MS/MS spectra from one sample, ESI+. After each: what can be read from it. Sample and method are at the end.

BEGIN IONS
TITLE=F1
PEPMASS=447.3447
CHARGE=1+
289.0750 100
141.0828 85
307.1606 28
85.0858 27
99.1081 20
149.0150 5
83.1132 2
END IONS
Tentative composition C28H47O4+. A better scan would help confirm this. Some main peaks are unassigned, so the spectrum may be mixed. It comes off at 70.3 min.

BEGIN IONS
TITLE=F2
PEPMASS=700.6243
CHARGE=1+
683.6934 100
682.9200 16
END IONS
Tentative composition C42H86NO4S+. A better scan would help confirm this. Some main peaks are unassigned, so the spectrum may be mixed. It comes off at 70.4 min.

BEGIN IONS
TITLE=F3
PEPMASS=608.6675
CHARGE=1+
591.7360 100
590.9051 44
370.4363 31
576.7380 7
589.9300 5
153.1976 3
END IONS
Tentative composition C41H86NO+. It comes off at 70.4 min.

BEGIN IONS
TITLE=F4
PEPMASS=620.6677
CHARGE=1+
620.6688 100 C42H86NO+ precursor
340.3568 22 C22H46NO+
284.2943 12 C18H38NO+
312.3253 12 C20H42NO+
341.3597 3
284.3298 2 C19H42N+
313.3286 2
285.2977 1
326.3409 1
95.0850 1
602.6617 1
97.1007 1
322.3459 1
354.3727 1
END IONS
Tentative composition C42H86NO+. It comes off at 70.4 min.
Structure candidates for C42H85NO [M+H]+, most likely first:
- N-icosyldocosanamide, CCCCCCCCCCCCCCCCCCCCCC(=O)NCCCCCCCCCCCCCCCCCCCC, p=0.30
- N-docosylicosanamide, CCCCCCCCCCCCCCCCCCCCCCNC(=O)CCCCCCCCCCCCCCCCCCC, p=0.12
- N-tetracosyloctadecanamide, CCCCCCCCCCCCCCCCCCCCCCCCNC(=O)CCCCCCCCCCCCCCCCC, p=0.06
- other, p=0.52

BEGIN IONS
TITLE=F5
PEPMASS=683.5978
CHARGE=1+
143.0157 100 C6H7O2S+
115.0207 42 C5H7OS+
553.6096 33
144.0194 14
161.0262 7 C6H9O3S+
552.6072 6
116.0243 5
132.1378 4
135.0800 3
567.6243 3
201.1269 3
149.0955 3
202.1301 3
END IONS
Ion C42H83O4S+, likely [M+H]+ of C42H82O4S; structure open. It comes off at 70.4 min.
Structure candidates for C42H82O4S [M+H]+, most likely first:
- octadecyl 3-(3-octadecoxy-3-oxopropyl)sulfanylpropanoate, CCCCCCCCCCCCCCCCCCOC(=O)CCSCCC(=O)OCCCCCCCCCCCCCCCCCC, p=0.45
- CC(C)CCCCCCCCCCCCCCCOC(=O)CCSCCC(=O)OCCCCCCCCCCCCCCCC(C)C, p=0.04
- other, p=0.51

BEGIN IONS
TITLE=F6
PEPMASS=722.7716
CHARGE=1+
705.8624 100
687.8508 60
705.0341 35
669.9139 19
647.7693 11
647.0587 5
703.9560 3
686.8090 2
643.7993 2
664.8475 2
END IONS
Tentative composition C48H100NO2+. A better scan would help confirm this. Some main peaks are unassigned, so the spectrum may be mixed. It comes off at 70.6 min.

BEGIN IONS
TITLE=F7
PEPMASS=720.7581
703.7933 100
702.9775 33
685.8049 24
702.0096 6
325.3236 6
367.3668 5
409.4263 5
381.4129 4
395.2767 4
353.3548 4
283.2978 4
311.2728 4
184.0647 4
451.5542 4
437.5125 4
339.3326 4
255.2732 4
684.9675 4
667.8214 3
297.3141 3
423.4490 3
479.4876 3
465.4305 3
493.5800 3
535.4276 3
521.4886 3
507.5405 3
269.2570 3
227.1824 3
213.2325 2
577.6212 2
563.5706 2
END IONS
Tentative composition C48H98NO2+. A better scan would help confirm this. Some main peaks are unassigned, so the spectrum may be mixed. It comes off at 70.6 min.

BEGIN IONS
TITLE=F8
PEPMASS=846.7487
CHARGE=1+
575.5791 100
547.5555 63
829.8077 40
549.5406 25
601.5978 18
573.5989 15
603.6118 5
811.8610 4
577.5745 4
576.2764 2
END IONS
Tentative composition C53H100NO6+. A better scan would help confirm this. It comes off at 70.7 min.

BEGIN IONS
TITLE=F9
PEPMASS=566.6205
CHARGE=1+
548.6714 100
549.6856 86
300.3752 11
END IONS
Ion formula C38H80NO+; adduct and structure open. A better scan would help confirm this. It comes off at 70.7 min.

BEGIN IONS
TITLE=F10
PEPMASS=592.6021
326.3410 100 C21H44NO+
298.3096 93 C19H40NO+
354.3723 86 C23H48NO+
270.2784 62 C17H36NO+
310.3462 22 C21H44N+
382.4033 19 C25H52NO+
338.3772 18 C23H48N+
282.3148 9 C19H40N+
95.0849 5 C7H11+
336.3614 4 C23H46N+
109.1007 3
308.3304 3
364.3930 3
123.1167 3
254.2833 2
END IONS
Tentative composition C39H78NO2+. It comes off at 70.7 min.

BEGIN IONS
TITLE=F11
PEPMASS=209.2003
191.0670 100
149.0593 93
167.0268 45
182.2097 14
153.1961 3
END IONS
Ion formula C13H25N2+; adduct and structure open. A better scan would help confirm this. Some main peaks are unassigned, so the spectrum may be mixed. It comes off at 70.8 min.

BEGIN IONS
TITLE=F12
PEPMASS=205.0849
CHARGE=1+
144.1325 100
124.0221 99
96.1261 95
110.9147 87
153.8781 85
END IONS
Tentative composition C12H13O3+. It comes off at 70.9 min.

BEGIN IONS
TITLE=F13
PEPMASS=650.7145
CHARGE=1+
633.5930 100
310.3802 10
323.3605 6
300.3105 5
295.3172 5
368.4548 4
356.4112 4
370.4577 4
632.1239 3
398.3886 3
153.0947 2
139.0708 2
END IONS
Tentative composition C44H92NO+. A better scan would help confirm this. It comes off at 71.0 min.

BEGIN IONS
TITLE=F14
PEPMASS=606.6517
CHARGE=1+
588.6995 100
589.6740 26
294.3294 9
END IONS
Reads as inorganic or metal-containing ion. A better scan would help confirm this. It comes off at 71.1 min.

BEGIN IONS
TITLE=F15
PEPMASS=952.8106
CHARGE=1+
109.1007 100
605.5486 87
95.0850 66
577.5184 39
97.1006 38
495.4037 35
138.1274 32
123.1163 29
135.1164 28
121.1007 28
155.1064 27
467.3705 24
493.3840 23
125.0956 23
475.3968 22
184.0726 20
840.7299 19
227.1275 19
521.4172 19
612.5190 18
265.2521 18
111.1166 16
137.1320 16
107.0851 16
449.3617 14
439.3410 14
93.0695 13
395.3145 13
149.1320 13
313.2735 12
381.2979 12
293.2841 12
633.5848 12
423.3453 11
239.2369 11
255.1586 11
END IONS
Fragments with one fitting formula: 155.1064 C9H15O2+, 149.1320 C11H17+, 138.1274 C9H16N+, 137.1320 C10H17+, 135.1164 C10H15+, 123.1163 C9H15+, 121.1007 C9H13+, 111.1166 C8H15+, 109.1007 C8H13+, 107.0851 C8H11+, 97.1006 C7H13+, 95.0850 C7H11+, 93.0695 C7H9+. It comes off at 71.1 min.

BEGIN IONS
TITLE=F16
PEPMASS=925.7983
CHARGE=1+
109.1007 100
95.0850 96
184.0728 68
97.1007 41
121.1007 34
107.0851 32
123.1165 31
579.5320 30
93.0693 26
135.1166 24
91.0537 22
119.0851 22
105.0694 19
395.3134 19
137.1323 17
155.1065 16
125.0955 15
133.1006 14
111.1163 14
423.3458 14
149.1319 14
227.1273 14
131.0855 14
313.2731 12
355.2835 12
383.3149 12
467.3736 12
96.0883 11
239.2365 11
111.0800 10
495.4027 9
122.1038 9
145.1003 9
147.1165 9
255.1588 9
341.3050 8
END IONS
Fragments with one fitting formula: 155.1065 C9H15O2+, 149.1319 C11H17+, 147.1165 C11H15+, 145.1003 C11H13+, 137.1323 C10H17+, 135.1166 C10H15+, 133.1006 C10H13+, 131.0855 C10H11+, 123.1165 C9H15+, 121.1007 C9H13+, 119.0851 C9H11+, 111.1163 C8H15+, 109.1007 C8H13+, 107.0851 C8H11+, 105.0694 C8H9+, 97.1007 C7H13+, 95.0850 C7H11+, 93.0693 C7H9+, 91.0537 C7H7+. Commonly read as 91.0537 (benzyl or tropylium), though other structures fit. It comes off at 71.2 min.

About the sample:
Species: Homo sapiens
Mass spectrometer: LTQ Orbitrap Velos
Extract: MPLEx chloroform phase (lipids)
Time: 12 h
Material: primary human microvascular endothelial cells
Treatment: icMERS-CoV infection
Method: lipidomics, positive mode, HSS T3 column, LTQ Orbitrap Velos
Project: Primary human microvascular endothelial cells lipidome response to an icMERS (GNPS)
